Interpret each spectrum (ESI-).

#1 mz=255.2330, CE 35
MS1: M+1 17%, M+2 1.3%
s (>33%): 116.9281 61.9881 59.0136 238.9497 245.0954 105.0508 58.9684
Composition C16H31O2-; not identified further. Much of the strong signal is not assigned to this ion. Retention time: 275 s.

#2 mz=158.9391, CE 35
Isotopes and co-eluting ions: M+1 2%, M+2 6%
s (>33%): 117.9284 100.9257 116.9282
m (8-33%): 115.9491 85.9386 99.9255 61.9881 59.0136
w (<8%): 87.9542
Reads as inorganic or metal-containing ion. (p = 0.80). Retention time: 276 s.

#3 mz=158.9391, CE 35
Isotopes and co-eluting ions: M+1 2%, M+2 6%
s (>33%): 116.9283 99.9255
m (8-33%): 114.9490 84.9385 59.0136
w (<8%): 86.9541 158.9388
Reads as inorganic or metal-containing ion. (p = 0.80). Retention time: 276 s.

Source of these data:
Source: Homo sapiens
MS platform: Thermo Orbitrap Fusion Lumos Tribrid
Study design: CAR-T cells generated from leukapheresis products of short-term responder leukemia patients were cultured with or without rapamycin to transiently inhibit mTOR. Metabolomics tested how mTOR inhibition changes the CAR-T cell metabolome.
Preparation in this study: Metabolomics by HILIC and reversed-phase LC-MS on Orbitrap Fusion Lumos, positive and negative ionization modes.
Treatment: untreated control
Method: HILIC negative mode
Material: CAR-T cells
Health: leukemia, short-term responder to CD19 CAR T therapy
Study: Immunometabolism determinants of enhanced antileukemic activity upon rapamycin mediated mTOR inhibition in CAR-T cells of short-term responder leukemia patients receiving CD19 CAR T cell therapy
